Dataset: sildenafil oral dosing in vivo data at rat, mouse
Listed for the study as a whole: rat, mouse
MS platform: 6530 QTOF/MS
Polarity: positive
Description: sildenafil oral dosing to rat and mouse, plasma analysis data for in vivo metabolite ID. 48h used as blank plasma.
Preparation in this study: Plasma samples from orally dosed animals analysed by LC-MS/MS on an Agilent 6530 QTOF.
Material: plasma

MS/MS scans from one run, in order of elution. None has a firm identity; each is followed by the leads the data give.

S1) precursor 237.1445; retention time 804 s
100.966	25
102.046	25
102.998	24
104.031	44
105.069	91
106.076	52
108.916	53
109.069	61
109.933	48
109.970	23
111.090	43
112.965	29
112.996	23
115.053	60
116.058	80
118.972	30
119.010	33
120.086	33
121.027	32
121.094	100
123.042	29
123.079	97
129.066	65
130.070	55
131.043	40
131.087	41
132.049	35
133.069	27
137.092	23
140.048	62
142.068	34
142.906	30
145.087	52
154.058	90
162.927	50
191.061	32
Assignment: Formula: undetermined. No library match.

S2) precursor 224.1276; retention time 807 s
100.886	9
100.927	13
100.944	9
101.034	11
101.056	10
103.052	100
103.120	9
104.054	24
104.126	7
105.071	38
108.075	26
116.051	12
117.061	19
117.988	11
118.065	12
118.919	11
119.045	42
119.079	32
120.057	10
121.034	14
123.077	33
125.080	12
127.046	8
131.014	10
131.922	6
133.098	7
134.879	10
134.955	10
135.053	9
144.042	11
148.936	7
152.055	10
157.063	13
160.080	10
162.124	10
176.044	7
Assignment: Tentative composition C12H18NO3+. Some main peaks are unassigned, so the spectrum may be mixed.

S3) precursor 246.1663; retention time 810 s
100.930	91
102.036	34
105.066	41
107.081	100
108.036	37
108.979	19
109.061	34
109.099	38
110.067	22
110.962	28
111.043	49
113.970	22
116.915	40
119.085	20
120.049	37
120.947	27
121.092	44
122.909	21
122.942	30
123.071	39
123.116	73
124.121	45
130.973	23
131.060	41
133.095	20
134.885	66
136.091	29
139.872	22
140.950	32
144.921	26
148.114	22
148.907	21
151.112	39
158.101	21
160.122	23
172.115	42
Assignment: Formula: undetermined. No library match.

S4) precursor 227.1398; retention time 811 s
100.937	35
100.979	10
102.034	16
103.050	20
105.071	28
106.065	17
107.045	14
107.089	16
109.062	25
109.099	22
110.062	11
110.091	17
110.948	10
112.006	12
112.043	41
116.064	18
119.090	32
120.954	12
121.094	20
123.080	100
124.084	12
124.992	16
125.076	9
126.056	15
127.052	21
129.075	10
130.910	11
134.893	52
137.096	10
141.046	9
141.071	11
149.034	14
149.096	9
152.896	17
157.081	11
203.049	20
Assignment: Small ions: 106.065 C7H8N+, 103.050 C3H7N2O2+. Formula: undetermined. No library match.

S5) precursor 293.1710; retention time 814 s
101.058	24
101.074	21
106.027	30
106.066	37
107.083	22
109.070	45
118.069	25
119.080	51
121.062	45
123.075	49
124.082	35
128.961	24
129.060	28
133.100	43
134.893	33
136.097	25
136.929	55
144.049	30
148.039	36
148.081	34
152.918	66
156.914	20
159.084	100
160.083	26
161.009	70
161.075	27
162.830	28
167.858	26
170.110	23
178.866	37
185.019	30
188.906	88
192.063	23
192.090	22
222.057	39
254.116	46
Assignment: Small ions: 136.097 C5H14NO3+. Formula: undetermined. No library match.

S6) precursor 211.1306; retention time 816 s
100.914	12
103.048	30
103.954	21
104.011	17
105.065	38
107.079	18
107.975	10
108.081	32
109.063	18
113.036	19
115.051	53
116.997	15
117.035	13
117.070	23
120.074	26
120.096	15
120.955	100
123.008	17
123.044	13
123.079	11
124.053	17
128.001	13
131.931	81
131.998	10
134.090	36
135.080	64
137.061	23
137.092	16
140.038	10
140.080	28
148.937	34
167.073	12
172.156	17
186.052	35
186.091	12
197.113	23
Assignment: Formula: undetermined. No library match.

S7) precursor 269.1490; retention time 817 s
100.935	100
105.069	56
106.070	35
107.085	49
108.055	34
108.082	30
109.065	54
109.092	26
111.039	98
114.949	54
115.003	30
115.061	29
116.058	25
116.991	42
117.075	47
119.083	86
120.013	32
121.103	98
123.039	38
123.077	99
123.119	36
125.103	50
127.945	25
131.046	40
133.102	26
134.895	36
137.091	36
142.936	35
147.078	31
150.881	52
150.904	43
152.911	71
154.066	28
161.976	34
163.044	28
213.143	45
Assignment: Small ions: 115.003 C4H3O4+, 109.065 C7H9O+, 108.055 C5H6N3+, 107.085 C8H11+, 105.069 C8H9+. Formula: undetermined. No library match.

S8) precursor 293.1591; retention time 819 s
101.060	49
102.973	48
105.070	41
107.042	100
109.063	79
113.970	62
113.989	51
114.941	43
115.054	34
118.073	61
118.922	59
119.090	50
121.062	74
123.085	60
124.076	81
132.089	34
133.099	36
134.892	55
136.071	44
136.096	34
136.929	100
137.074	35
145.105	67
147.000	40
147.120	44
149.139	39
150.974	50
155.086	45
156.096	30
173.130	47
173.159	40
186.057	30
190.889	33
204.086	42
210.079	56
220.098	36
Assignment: Small ions: 149.139 C5H17N4O+, 136.096 C5H14NO3+, 124.076 C7H10NO+, 105.070 C8H9+, 101.060 C5H9O2+. Formula: undetermined. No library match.

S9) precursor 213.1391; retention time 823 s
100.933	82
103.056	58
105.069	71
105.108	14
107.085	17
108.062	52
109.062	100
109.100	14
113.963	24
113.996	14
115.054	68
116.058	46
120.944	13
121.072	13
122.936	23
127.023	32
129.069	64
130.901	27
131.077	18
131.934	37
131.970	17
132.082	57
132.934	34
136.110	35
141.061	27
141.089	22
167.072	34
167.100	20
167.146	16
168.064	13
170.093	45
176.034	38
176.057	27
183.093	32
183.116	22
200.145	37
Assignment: Small ions: 129.069 C10H9+, 115.054 C9H7+, 109.100 C8H13+, 107.085 C8H11+, 105.069 C8H9+. Formula: undetermined. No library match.

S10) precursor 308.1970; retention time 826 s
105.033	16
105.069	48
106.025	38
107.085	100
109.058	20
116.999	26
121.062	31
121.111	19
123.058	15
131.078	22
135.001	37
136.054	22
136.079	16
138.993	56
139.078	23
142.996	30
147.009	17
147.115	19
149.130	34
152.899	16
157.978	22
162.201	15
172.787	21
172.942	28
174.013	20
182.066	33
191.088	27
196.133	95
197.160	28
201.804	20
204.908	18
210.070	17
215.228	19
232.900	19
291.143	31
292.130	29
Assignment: Tentative composition C16H26N3O3+. Some main peaks are unassigned, so the spectrum may be mixed.

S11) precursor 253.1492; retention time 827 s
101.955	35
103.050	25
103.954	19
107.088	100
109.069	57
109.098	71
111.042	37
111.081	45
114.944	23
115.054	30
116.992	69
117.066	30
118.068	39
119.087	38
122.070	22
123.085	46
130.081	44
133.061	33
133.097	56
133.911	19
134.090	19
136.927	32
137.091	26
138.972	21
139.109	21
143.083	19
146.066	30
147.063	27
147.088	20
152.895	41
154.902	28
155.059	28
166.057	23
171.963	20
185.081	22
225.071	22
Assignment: Small ions: 103.050 C3H7N2O2+. Formula: undetermined. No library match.

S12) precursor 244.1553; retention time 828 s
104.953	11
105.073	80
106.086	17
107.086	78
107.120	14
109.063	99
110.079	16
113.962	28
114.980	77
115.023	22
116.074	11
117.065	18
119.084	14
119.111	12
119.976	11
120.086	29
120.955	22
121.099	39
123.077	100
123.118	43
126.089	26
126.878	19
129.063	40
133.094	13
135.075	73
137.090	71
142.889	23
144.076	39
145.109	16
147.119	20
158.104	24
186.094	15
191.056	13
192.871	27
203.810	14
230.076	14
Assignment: Tentative composition C12H22NO4+. This scan alone may not settle the call. Some main peaks are unassigned, so the spectrum may be mixed.

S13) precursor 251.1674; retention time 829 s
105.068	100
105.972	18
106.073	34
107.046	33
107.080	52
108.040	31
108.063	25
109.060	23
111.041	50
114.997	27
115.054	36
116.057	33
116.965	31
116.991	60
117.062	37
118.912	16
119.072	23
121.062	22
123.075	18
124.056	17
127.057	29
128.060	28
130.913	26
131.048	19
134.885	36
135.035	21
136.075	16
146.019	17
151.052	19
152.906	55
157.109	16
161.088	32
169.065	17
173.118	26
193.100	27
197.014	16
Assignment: Formula: undetermined. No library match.

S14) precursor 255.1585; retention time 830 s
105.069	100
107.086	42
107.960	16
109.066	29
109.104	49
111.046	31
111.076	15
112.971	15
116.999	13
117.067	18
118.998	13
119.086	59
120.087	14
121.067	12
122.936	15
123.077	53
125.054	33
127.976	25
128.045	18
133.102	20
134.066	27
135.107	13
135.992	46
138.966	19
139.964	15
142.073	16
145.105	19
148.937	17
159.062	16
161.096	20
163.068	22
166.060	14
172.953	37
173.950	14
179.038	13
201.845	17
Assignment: Tentative composition C14H23O4+. Some main peaks are unassigned, so the spectrum may be mixed.

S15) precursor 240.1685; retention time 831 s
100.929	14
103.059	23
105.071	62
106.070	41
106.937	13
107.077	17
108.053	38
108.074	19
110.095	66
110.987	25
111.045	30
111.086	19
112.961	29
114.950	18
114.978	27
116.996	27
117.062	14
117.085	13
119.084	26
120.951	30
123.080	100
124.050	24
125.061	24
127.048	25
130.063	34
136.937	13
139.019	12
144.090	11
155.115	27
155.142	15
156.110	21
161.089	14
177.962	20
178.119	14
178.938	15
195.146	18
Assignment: Neutral losses: CH3NO to 195.146. Small ions: 124.050 C5H6N3O+. Formula: undetermined. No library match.
